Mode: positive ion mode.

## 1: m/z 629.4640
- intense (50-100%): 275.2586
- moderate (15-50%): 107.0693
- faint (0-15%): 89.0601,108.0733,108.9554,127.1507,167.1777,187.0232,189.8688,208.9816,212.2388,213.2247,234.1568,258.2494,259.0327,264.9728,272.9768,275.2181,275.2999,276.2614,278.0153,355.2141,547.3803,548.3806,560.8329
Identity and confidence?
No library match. No confident formula. Small ions: 107.0693 C4H11O3+, 89.0601 C4H9O2+. Observed at 349 s.

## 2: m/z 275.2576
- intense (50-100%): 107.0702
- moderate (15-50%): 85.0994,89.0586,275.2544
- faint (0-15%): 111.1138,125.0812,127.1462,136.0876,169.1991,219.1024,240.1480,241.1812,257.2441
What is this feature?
[M+H]+ of C16H34O3; a weak lead is 2-(2-dodecoxyethoxy)ethanol, CCCCCCCCCCCCOCCOCCO or something close to it. A better scan would help confirm this. Observed at 350 s.
Chance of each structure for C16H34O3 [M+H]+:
2-(2-dodecoxyethoxy)ethanol, CCCCCCCCCCCCOCCOCCO, p=52%
not listed, p=48%
Annotated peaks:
107.0702: C4H11O3+

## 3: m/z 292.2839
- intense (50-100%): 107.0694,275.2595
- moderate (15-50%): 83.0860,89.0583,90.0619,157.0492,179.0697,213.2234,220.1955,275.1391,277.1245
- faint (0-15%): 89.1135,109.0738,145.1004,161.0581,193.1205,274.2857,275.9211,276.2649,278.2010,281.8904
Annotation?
Likely formula C16H34O3 ([M+NH4]+, ion C16H38NO3+). A better scan would help confirm this. Observed at 351 s.
Chance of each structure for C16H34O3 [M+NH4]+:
2-(2-dodecoxyethoxy)ethanol, CCCCCCCCCCCCOCCOCCO, p=42%
2-[2-(10-methylundecoxy)ethoxy]ethanol, CC(C)CCCCCCCCCOCCOCCO, p=3%
not listed, p=55%
Annotated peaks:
83.0860: C6H11+
107.0694: C4H11O3+
275.2595: C16H35O3+

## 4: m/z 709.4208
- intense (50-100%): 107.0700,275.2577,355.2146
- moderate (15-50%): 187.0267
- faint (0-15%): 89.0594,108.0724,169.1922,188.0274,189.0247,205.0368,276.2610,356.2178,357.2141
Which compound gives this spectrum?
Best ion formula, uncertain: C32H69O12S2+. Class: Organic sulfuric acids and derivatives. Observed at 352 s.
Annotated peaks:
89.0594: C4H9O2+
107.0700: C4H11O3+
187.0267: C4H11O6S+
275.2577: C16H35O3+
357.2141: C15H33O9+

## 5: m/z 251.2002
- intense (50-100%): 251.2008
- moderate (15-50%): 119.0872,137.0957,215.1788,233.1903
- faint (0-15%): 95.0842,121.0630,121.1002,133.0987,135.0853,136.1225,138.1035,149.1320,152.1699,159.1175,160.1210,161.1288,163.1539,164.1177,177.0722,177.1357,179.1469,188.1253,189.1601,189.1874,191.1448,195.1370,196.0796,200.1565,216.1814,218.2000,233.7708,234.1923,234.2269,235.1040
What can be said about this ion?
Composition C16H27O2+; not identified further. Observed at 354 s.

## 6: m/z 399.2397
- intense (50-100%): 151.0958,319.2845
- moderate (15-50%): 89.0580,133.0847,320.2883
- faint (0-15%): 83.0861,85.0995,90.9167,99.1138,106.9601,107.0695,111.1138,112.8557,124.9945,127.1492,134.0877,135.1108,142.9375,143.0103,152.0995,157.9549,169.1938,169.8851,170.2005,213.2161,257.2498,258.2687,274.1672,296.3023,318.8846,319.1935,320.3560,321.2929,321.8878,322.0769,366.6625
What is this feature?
Best ion formula, uncertain: C18H39O7S+. Another ion of the same compound would help confirm this. Observed at 354 s.
Annotated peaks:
107.0695: C4H11O3+
133.0847: C6H13O3+
151.0958: C6H15O4+
169.1938: C12H25+
319.2845: C18H39O4+

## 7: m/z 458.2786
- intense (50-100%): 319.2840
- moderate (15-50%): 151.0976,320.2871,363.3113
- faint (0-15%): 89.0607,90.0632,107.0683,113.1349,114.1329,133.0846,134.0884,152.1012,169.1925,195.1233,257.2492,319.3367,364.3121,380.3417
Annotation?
Likely formula C20H40O8S ([M+NH4]+, ion C20H44NO8S+). A better scan would help confirm this. Observed at 357 s.
Chance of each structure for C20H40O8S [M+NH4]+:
CCCCCCCCCCCCOCCOCCOCCOS(=O)(=O)OC(C)=O (in silico), p=15%
not listed, p=85%
Annotated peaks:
89.0607: C4H9O2+
133.0846: C6H13O3+
151.0976: C6H15O4+
195.1233: C8H19O5+
319.2840: C18H39O4+
363.3113: C20H43O5+

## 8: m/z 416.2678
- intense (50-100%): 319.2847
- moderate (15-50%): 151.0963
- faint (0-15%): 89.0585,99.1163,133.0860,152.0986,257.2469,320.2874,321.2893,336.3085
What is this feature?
[M+NH4]+ of C18H38O7S; a weak lead is 2-[2-(2-dodecoxyethoxy)ethoxy]ethyl hydrogen sulfate, CCCCCCCCCCCCOCCOCCOCCOS(=O)(=O)O or something close to it. Observed at 358 s.
Chance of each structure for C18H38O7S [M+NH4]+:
2-[2-(2-dodecoxyethoxy)ethoxy]ethyl hydrogen sulfate, CCCCCCCCCCCCOCCOCCOCCOS(=O)(=O)O, p=64%
not listed, p=36%
Annotated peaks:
89.0585: C4H9O2+
133.0860: C6H13O3+
151.0963: C6H15O4+
319.2847: C18H39O4+

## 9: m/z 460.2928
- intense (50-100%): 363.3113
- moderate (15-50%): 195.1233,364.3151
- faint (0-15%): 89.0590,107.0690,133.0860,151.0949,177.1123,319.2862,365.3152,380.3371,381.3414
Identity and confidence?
[M+NH4]+ of C20H42O8S; a weak lead is CCCCCCCCCCCCOCCOCCOCCOCCOS(=O)(=O)O or something close to it. Class: Organic sulfuric acids and derivatives. Observed at 359 s.
Chance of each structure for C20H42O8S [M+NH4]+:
CCCCCCCCCCCCOCCOCCOCCOCCOS(=O)(=O)O, p=65%
not listed, p=35%
Annotated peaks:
89.0590: C4H9O2+
133.0860: C6H13O3+
151.0949: C6H15O4+
195.1233: C8H19O5+
319.2862: C18H39O4+
363.3113: C20H43O5+

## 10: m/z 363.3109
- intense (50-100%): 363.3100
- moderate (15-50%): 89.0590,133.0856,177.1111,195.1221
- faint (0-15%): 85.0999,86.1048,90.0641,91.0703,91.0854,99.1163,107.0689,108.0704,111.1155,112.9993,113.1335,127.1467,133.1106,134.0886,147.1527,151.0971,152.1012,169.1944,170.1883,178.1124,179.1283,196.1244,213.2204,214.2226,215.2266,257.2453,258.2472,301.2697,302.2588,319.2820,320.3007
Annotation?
[M+H]+ of C20H42O5; a weak lead is 3,6,9,12-Tetraoxatetracosan-1-ol, CCCCCCCCCCCCOCCOCCOCCOCCO or something close to it. Class: Organooxygen compounds. Observed at 359 s.
Chance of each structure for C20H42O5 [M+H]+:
3,6,9,12-Tetraoxatetracosan-1-ol, CCCCCCCCCCCCOCCOCCOCCOCCO, p=41%
not listed, p=59%
Annotated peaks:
85.0999: C6H13+
99.1163: C7H15+
107.0689: C4H11O3+
111.1155: C8H15+
113.1335: C8H17+
127.1467: C9H19+
169.1944: C12H25+
195.1221: C8H19O5+
213.2204: C14H29O+
257.2453: C16H33O2+
319.2820: C18H39O4+
363.3100: C20H43O5+ precursor

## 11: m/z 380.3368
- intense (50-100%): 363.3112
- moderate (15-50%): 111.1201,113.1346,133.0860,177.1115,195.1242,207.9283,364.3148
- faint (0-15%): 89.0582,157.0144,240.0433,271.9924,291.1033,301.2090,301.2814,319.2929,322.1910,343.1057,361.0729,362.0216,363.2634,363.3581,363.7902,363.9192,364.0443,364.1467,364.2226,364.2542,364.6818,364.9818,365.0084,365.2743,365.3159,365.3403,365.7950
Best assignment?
Likely 3,6,9,12-Tetraoxatetracosan-1-ol, CCCCCCCCCCCCOCCOCCOCCOCCO or a close isomer (C20H42O5, [M+NH4]+). Observed at 360 s.

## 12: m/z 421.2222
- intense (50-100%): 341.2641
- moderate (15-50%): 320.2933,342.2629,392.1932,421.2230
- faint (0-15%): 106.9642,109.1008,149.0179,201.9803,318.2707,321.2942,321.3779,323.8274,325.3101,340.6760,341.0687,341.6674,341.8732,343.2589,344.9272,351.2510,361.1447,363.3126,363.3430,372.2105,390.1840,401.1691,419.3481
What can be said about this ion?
Composition C18H38NaO7S+; not identified further. A better scan would help confirm this. Observed at 360 s.

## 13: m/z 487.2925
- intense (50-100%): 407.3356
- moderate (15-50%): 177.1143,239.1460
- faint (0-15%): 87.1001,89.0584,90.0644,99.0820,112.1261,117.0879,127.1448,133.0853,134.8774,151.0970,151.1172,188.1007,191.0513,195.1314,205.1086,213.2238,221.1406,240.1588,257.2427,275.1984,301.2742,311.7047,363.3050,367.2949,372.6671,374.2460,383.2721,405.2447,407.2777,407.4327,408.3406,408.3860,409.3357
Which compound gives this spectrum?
Likely C12-alkyl-5-ethoxy-sulfate, CCCCCCCCCCCCOCCOCCOCCOCCOCCOS(=O)(=O)O or a close isomer (C22H46O9S, [M+H]+). Class: Organic sulfuric acids and derivatives. A better scan would help confirm this. Observed at 366 s.
Chance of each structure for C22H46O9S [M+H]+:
C12-alkyl-5-ethoxy-sulfate, CCCCCCCCCCCCOCCOCCOCCOCCOCCOS(=O)(=O)O, p=70%
not listed, p=30%
Annotated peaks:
89.0584: C4H9O2+
133.0853: C6H13O3+
151.0970: C6H15O4+
191.0513: C11H11OS+
205.1086: C9H17O5+
239.1460: C14H23OS+
301.2742: C18H37O3+
405.2447: C20H37O8+
407.3356: C22H47O6+

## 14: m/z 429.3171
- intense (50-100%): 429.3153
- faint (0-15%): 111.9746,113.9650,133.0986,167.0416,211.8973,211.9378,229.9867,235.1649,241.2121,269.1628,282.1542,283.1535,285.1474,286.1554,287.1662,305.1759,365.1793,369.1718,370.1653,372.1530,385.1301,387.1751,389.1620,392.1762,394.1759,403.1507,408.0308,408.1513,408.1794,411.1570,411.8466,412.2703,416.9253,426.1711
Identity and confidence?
Best ion formula, uncertain: C22H46NaO6+. Another ion of the same compound would help confirm this. Observed at 367 s.

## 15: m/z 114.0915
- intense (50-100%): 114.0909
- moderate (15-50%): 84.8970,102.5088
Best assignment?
Composition C6H12NO+; not identified further. A better scan would help confirm this. Observed at 367 s.

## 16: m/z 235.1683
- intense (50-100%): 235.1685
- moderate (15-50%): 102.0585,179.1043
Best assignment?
Best ion formula, uncertain: C15H23O2+. A better scan would help confirm this. Observed at 368 s.

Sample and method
Study organism: Homo sapiens
Acquired on: maXis
Material: personal beauty product
Method: UPLC-Q-TOF maXis positive mode
Data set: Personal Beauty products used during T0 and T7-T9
